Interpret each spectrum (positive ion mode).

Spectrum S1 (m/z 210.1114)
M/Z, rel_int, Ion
69.0701, 99, C5H9+
70.0654, 134, C4H8N+
84.0809, 288, C5H10N+
86.0965, 173, C5H12N+
96.0443, 420, C5H6NO+
120.0809, 138, C8H10N+ (loss of C3H6O3)
129.1023, 89, 
148.1121, 72, C10H14N+ (loss of CH2O3)
149.0600, 183, C9H9O2+ (loss of C2H7NO)
150.0639, 91, 
162.0549, 158, C9H8NO2+ (loss of C2H8O)
163.0604, 567, 
163.0770, 102, 
164.0620, 162, 
165.1023, 151, 
191.0730, 72, 
193.0984, 101, 
210.1124, 999, precursor
Assignment: Tentative composition C11H16NO3+. This scan alone may not settle the call. Confidence 0.87. It comes off at 89 s.

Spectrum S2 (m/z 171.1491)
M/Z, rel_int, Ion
70.0654, 110, C4H8N+
72.0446, 376, C3H6NO+ (loss of C6H13N)
81.0700, 196, C6H9+ (loss of C3H10N2O)
83.0857, 158, C6H11+ (loss of C3H8N2O)
84.0809, 306, C5H10N+ (loss of C4H9NO)
85.0650, 138, C5H9O+ (loss of C4H10N2)
89.0709, 537, C3H9N2O+ (loss of C6H10)
99.0804, 137, C6H11O+ (loss of C3H8N2)
109.0648, 185, 
126.0915, 964, C7H12NO+ (loss of C2H7N)
127.0756, 432, 
130.0864, 127, 
130.9665, 121, 
148.9771, 228, 
150.0141, 155, 
154.0863, 999, 
162.0549, 140, 
171.1492, 669, precursor
Assignment: Tentative composition C9H19N2O+. Confidence 0.64. It comes off at 91 s.
Ranked candidates for C9H18N2O [M+H]+: 3-Cyclohexyl-1,1-dimethylurea, CN(C)C(=O)NC1CCCCC1 0.11 | other 0.89

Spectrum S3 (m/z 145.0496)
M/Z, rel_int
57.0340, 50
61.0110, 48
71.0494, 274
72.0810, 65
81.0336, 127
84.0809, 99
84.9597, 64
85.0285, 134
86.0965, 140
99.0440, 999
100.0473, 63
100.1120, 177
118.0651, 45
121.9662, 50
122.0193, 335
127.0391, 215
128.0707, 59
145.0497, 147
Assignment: Precursor loses H2O to 127.0391, CH2O2 to 99.0440, C2H4O2 to 85.0285, C2H2O3 to 71.0494. Low-mass fragments fit 85.0285 C4H5O2+, 57.0340 C3H5O+. It comes off at 92 s.

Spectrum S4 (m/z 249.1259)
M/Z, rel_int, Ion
55.0547, 51, C4H7+
70.0654, 70, C4H8N+
72.0811, 999, C4H10N+
73.0844, 49, 
84.0809, 129, C5H10N+
86.0965, 147, C5H12N+
104.0528, 73, C4H10NS+
120.0810, 45, C8H10N+
121.0763, 55, C7H9N2+
129.1026, 44, C6H13N2O+
132.0811, 60, C9H10N+
150.0585, 263, C5H12NO2S+ (loss of C5H9NO)
178.0860, 53, 
202.0868, 65, 
205.0976, 46, 
207.0768, 87, 
233.0920, 159, 
249.1249, 64, precursor
Assignment: Ion C10H21N2O3S+, likely [M+H]+ of C10H20N2O3S; structure open. Likely class: Carboxylic acids and derivatives. Confidence 0.97. It comes off at 93 s.
Ranked candidates for C10H20N2O3S [M+H]+: CSCCC(NC(=O)C(N)C(C)C)C(=O)O 0.30 | other 0.70

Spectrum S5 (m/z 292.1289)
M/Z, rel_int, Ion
60.0448, 176, C2H6NO+
70.0654, 684, C4H8N+
72.0810, 588, C4H10N+
84.0444, 236, C4H6NO+
84.0808, 904, C5H10N+
86.0965, 999, C5H12N+
110.0715, 208, C5H8N3+
116.0708, 194, C5H10NO2+
120.0810, 481, C8H10N+
129.1024, 419, C6H13N2O+
130.0865, 338, C6H12NO2+
132.0827, 129, 
136.0777, 127, 
163.0890, 122, 
188.0709, 646, C11H10NO2+
205.0975, 285, C11H13N2O2+ (loss of C3H5NO2)
274.1194, 152, C14H16N3O3+ (loss of H2O)
292.1323, 366, precursor
Assignment: [M+H]+ of C14H17N3O4; a weak lead is NC(CO)C(=O)NC(Cc1c[nH]c2ccccc12)C(=O)O or something close to it. Likely class: Carboxylic acids and derivatives. Confidence 0.68. It comes off at 93 s.
Ranked candidates for C14H17N3O4 [M+H]+: NC(CO)C(=O)NC(Cc1c[nH]c2ccccc12)C(=O)O 0.68 | other 0.32

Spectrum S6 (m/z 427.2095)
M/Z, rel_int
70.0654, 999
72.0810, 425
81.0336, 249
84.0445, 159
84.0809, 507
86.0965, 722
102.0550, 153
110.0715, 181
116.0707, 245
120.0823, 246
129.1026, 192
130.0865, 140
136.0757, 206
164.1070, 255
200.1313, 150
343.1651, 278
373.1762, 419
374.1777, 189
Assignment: Precursor loses 3 H2O to 373.1762. Low-mass fragments fit 116.0707 C5H10NO2+, 102.0550 C4H8NO2+, 86.0965 C5H12N+, 84.0809 C5H10N+, 84.0445 C4H6NO+, 72.0810 C4H10N+, 70.0654 C4H8N+. Commonly read as 86.0965 (leucine or isoleucine immonium), 84.0809 (lysine or pipecolate immonium), 84.0445 (glutamate or glutamine fragment), though other structures fit. It comes off at 94 s.

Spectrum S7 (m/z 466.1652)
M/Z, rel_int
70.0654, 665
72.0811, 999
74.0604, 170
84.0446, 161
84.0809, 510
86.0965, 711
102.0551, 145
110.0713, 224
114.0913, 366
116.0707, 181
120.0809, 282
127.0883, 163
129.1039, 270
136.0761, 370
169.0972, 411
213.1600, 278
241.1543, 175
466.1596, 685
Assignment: Low-mass fragments fit 120.0809 C8H10N+, 116.0707 C5H10NO2+, 102.0551 C4H8NO2+, 86.0965 C5H12N+, 84.0809 C5H10N+, 84.0446 C4H6NO+, 74.0604 C3H8NO+, 72.0811 C4H10N+, 70.0654 C4H8N+. Commonly read as 120.0809 (phenylalanine immonium), 86.0965 (leucine or isoleucine immonium), 84.0809 (lysine or pipecolate immonium), though other structures fit. Tentative formulas, best first: C17H28N3O12+ (score 0.14, explains 88%). It comes off at 94 s.

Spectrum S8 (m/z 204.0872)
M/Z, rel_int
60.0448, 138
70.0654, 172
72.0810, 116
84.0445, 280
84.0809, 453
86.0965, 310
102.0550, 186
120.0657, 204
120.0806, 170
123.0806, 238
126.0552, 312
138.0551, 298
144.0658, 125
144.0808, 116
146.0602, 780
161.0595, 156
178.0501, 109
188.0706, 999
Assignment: Tentative composition C8H14NO5+. It comes off at 96 s.

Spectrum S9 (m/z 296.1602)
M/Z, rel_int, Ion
70.0654, 50, C4H8N+
84.0445, 76, C4H6NO+
84.0808, 100, C5H10N+
86.0965, 107, C5H12N+
120.0809, 229, C8H10N+
121.0649, 60, C8H9O+
121.0842, 63, 
130.0501, 60, C5H8NO3+
136.0759, 194, C8H10NO+
148.0605, 44, C5H10NO4+
149.0598, 44, C9H9O2+
149.1074, 57, C9H13N2+
166.0863, 108, C9H12NO2+
191.1180, 999, C11H15N2O+
192.1215, 151, 
254.1495, 271, C12H20N3O3+ (loss of C2H2O)
255.1531, 44, 
296.1596, 64, precursor
Assignment: Ion C14H22N3O4+, likely [M+NH4]+ of C14H18N2O4; structure open. Confidence 0.84. It comes off at 96 s.
Ranked candidates for C14H18N2O4 [M+NH4]+: 2-(2-acetamidopropanoylamino)-3-phenylpropanoic acid, CC(=O)NC(C)C(=O)NC(Cc1ccccc1)C(=O)O 0.10 | other 0.90

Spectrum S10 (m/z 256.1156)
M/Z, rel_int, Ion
70.0654, 101, C4H8N+
72.0810, 78, C4H10N+
84.0445, 28, C4H6NO+
84.0808, 145, C5H10N+
86.0965, 145, C5H12N+
98.0964, 263, C6H12N+
110.0715, 47, 
114.0665, 45, 
116.0707, 39, C5H10NO2+
120.0808, 28, C8H10N+
129.1024, 53, 
140.1435, 52, 
165.0548, 31, C9H9O3+ (loss of CH10NNaO2)
192.0503, 24, 
210.0612, 34, 
238.0528, 74, 
238.1060, 53, C10H17NNaO4+ (loss of H2O)
256.1153, 999, precursor
Assignment: Ion C10H19NNaO5+, likely [M+Na]+ of C10H19NO5; structure open. Confidence 0.71. It comes off at 97 s.
Ranked candidates for C10H19NO5 [M+Na]+: Hopantenic acid, CC(C)(CO)C(O)C(=O)NCCCC(=O)O 0.45 | other 0.55

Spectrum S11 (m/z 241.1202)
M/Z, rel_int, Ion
70.0654, 290, C4H8N+
72.0811, 60, C4H10N+
84.0445, 46, C4H6NO+
84.0808, 462, C5H10N+
86.0965, 231, C5H12N+
110.0714, 51, 
120.0808, 43, C8H10N+
129.1024, 115, C6H13N2O+
130.0865, 197, C6H12NO2+
134.0966, 999, C9H12N+
135.1002, 111, 
156.0767, 46, 
161.1326, 57, 
197.1287, 566, C10H17N2O2+ (loss of CO2)
198.1348, 62, 
207.1378, 44, 
224.0953, 41, 
224.1395, 52, 
Assignment: Ion C11H17N2O4+, likely [M+H]+ of C11H16N2O4; structure open. Likely class: Carboxylic acids and derivatives. Confidence 0.87. It comes off at 97 s.
Ranked candidates for C11H16N2O4 [M+H]+: NC(CCCCn1cccc1C(=O)O)C(=O)O (in silico) 0.12 | other 0.88

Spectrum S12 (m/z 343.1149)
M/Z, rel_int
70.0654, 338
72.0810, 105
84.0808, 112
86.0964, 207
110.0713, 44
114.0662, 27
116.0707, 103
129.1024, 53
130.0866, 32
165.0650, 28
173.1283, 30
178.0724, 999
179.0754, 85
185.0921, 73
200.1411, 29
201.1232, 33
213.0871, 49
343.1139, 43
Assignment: Low-mass fragments fit 116.0707 C5H10NO2+, 86.0964 C5H12N+, 84.0808 C5H10N+, 72.0810 C4H10N+, 70.0654 C4H8N+. Commonly read as 86.0964 (leucine or isoleucine immonium), 70.0654 (proline immonium), though other structures fit. It comes off at 98 s.

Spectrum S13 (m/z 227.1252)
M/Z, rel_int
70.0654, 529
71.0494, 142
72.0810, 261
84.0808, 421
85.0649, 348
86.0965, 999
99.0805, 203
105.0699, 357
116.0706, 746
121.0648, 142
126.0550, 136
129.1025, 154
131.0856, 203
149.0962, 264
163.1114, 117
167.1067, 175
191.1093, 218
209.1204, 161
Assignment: Low-mass fragments fit 86.0965 C5H12N+, 84.0808 C5H10N+, 72.0810 C4H10N+, 70.0654 C4H8N+. Commonly read as 86.0965 (leucine or isoleucine immonium), 84.0808 (lysine or pipecolate immonium), 70.0654 (proline immonium), though other structures fit. It comes off at 98 s.

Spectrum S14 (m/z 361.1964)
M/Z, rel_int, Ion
70.0654, 258, C4H8N+
72.0810, 290, C4H10N+
84.0444, 106, C4H6NO+
84.0809, 270, C5H10N+
86.0965, 999, C5H12N+
116.0707, 199, C5H10NO2+
129.1023, 142, C6H13N2O+
130.0865, 115, C6H12NO2+
150.0914, 195, C9H12NO+
164.1071, 190, C10H14NO+
186.1127, 170, C9H16NO3+
199.1807, 197, C11H23N2O+
200.1283, 835, C10H18NO3+
218.1389, 121, C10H20NO4+
307.1642, 399, C16H23N2O4+ (loss of 3 H2O)
309.1800, 489, 
325.1750, 272, C16H25N2O5+ (loss of 2 H2O)
343.1861, 155, C16H27N2O6+ (loss of H2O)
Assignment: Ion C16H29N2O7+, likely [M+H]+ of C16H28N2O7; structure open. Confidence 0.80. It comes off at 98 s.

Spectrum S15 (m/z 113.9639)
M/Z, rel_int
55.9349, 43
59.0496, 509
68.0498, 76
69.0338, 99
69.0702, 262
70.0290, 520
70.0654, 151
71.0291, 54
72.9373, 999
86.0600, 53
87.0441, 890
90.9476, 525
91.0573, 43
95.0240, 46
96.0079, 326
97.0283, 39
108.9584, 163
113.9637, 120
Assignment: Likely iron adduct ion: FeC2H4NO+. Confidence 0.97. It comes off at 100 s.

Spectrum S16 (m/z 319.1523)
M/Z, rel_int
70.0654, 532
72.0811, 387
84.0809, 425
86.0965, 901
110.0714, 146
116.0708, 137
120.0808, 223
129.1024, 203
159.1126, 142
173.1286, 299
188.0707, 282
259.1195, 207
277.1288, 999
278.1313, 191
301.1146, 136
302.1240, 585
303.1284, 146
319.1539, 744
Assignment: Low-mass fragments fit 120.0808 C8H10N+, 116.0708 C5H10NO2+, 86.0965 C5H12N+, 84.0809 C5H10N+, 72.0811 C4H10N+, 70.0654 C4H8N+. Commonly read as 120.0808 (phenylalanine immonium), 86.0965 (leucine or isoleucine immonium), 84.0809 (lysine or pipecolate immonium), though other structures fit. Tentative formulas, best first: C13H23N2O7+ (score 0.20, explains 89%). It comes off at 100 s.

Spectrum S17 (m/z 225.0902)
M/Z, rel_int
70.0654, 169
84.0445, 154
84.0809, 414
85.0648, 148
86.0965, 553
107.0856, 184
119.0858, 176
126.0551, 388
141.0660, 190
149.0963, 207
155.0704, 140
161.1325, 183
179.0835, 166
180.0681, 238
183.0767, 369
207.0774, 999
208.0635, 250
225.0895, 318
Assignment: Precursor loses NH3 to 208.0635, CH3NO to 180.0681. Low-mass fragments fit 119.0858 C9H11+, 107.0856 C8H11+, 86.0965 C5H12N+, 84.0809 C5H10N+, 70.0654 C4H8N+. Commonly read as 86.0965 (leucine or isoleucine immonium), 84.0809 (lysine or pipecolate immonium), 70.0654 (proline immonium), though other structures fit. It comes off at 100 s.

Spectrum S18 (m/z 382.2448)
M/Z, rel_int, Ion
70.0654, 253, C4H8N+
72.0811, 163, C4H10N+
74.0603, 63, C3H8NO+
84.0445, 69, C4H6NO+
84.0809, 254, C5H10N+
86.0965, 394, C5H12N+
110.0714, 999, C5H8N3+
116.0707, 79, C5H10NO2+
120.0809, 186, C8H10N+
129.1024, 115, C6H13N2O+
130.0864, 80, C6H12NO2+
136.0760, 71, C8H10NO+
138.0680, 103, 
178.1340, 230, C10H16N3+
223.1554, 700, C11H19N4O+
224.1581, 74, 
251.1501, 385, C12H19N4O2+
382.2466, 144, precursor
Assignment: [M+H]+ of C18H31N5O4; a weak lead is CCC(C)C(NC(=O)C(Cc1cnc[nH]1)NC(=O)C(N)CC(C)C)C(=O)O or something close to it. Likely class: Polypeptides. Confidence 0.52. It comes off at 101 s.

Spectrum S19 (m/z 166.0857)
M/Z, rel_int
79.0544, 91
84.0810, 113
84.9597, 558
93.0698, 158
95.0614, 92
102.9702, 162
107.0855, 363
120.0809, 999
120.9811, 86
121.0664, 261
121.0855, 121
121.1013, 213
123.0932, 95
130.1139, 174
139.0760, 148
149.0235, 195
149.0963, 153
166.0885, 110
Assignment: Ion C9H12NO2+, likely [M+H]+ of C9H11NO2; structure open. It comes off at 101 s.

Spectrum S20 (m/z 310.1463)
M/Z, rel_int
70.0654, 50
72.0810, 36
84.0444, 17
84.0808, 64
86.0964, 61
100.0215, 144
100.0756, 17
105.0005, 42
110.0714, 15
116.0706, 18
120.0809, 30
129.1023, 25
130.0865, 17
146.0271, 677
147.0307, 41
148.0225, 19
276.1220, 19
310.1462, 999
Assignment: Tentative formulas, best first: C16H24NO3S+ (score 0.87, explains 93%). If right, neutral C16H23NO3S, [M+H]+. Under C16H24NO3S+: fragment formulas: 146.0271 C5H8NO2S+, 120.0809 C8H10N+, 105.0005 C3H5O2S+, 100.0215 C4H6NS+, 86.0964 C5H12N+, 84.0808 C5H10N+, 72.0810 C4H10N+, 70.0654 C4H8N+. It comes off at 101 s.

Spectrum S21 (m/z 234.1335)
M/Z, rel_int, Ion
60.0448, 61, C2H6NO+
70.0654, 52, C4H8N+
72.0446, 53, C3H6NO+
84.0809, 97, C5H10N+
85.0649, 51, C5H9O+
86.0965, 204, C5H12N+
88.0393, 73, C3H6NO2+
90.0549, 49, C3H8NO2+
104.0706, 999, C4H10NO2+
105.0743, 54, 
114.0664, 82, 
130.0501, 80, C5H8NO3+
146.1177, 138, C7H16NO2+ (loss of C3H4O3)
173.1286, 62, 
184.0969, 78, C9H14NO3+ (loss of CH6O2)
202.1077, 81, C9H16NO4+ (loss of CH4O)
216.1232, 110, C10H18NO4+ (loss of H2O)
234.1336, 108, precursor
Assignment: [M+H]+ of C10H19NO5; best candidate, uncertain: Methyl pantothenate, COC(=O)CCNC(=O)C(O)C(C)(C)CO. Likely class: Carboxylic acids and derivatives. Confidence 0.61. It comes off at 103 s.
Ranked candidates for C10H19NO5 [M+H]+: Methyl pantothenate, COC(=O)CCNC(=O)C(O)C(C)(C)CO 0.61 | other 0.39

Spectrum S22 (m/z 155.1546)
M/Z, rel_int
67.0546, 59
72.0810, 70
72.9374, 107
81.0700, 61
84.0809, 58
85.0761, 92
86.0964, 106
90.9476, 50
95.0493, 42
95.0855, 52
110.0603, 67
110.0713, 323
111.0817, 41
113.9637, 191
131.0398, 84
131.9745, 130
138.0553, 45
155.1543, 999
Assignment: Low-mass fragments fit 95.0855 C7H11+, 86.0964 C5H12N+, 85.0761 C4H9N2+, 84.0809 C5H10N+, 81.0700 C6H9+, 72.0810 C4H10N+, 67.0546 C5H7+. Commonly read as 86.0964 (leucine or isoleucine immonium), 84.0809 (lysine or pipecolate immonium), though other structures fit. It comes off at 103 s.

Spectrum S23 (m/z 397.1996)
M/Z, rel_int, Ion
70.0654, 570, C4H8N+
72.0810, 400, C4H10N+
74.0603, 123, C3H8NO+
84.0445, 123, C4H6NO+
84.0809, 404, C5H10N+
86.0965, 591, C5H12N+
110.0715, 223, 
116.0707, 172, C5H10NO2+
120.0809, 389, C8H10N+
129.1024, 237, C6H13N2O+
136.0760, 129, C8H10NO+
150.0914, 272, C9H12NO+
156.0791, 162, 
186.1123, 173, C9H16NO3+
198.0916, 297, C13H12NO+
234.1121, 164, C13H16NO3+
343.1652, 999, C19H23N2O4+ (loss of 3 H2O)
344.1680, 244, 
Assignment: Ion C19H29N2O7+, likely [M+H]+ of C19H28N2O7; structure open. This scan alone may not settle the call. Confidence 0.81. It comes off at 103 s.

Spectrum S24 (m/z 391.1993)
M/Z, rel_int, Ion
57.0704, 88, C4H9+
70.0654, 413, C4H8N+
71.0858, 136, C5H11+
72.0810, 147, C4H10N+
84.0444, 78, C4H6NO+
84.0809, 330, C5H10N+
86.0965, 370, C5H12N+
110.0713, 78, C5H8N3+
116.0707, 185, C5H10NO2+
120.0809, 203, C8H10N+
128.1071, 77, C7H14NO+
129.1023, 226, C6H13N2O+
130.0865, 142, C6H12NO2+
149.0234, 999, C8H5O3+
150.0287, 83, 
167.0338, 119, C8H7O4+
245.1164, 80, C15H17O3+
355.1869, 96, 
Assignment: Ion C19H27N4O5+, likely [M+H]+ of C19H26N4O5; structure open. This scan alone may not settle the call. Confidence 0.87. It comes off at 104 s.
Ranked candidates for C19H26N4O5 [M+H]+: Pro-Phe-Gln, NC(=O)CCC(NC(=O)C(Cc1ccccc1)NC(=O)C1CCCN1)C(=O)O 0.06 | Pro-Gln-Phe, NC(=O)CCC(NC(=O)C1CCCN1)C(=O)NC(Cc1ccccc1)C(=O)O 0.05 | other 0.89

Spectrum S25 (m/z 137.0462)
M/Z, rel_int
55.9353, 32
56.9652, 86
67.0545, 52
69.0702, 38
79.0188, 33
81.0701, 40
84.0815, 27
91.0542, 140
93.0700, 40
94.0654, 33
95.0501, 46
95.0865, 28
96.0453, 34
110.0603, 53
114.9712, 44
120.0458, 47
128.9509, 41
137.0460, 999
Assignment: Ion C5H5N4O+, likely [M+H]+ of C5H4N4O; structure open. It comes off at 104 s.

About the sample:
Organism: Mus musculus
Mass spectrometer: Q-Exactive
Preparation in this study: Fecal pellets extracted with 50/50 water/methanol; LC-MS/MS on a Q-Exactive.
Material: feces
Setting: In chamber
Treatment: intermittent hypoxia (IHH)
Cage: 9
Latitude and longitude as deposited: 32.84 N, 117.26 W
Extract: 50/50 water/methanol
Dose: 4 weeks
Time: collection 1
Medium: high-fat diet
Genotype: LDLR knockout
Dataset: Mouse Fecal Metabolites
Tags: Mouse, Fecal, Feces
MassIVE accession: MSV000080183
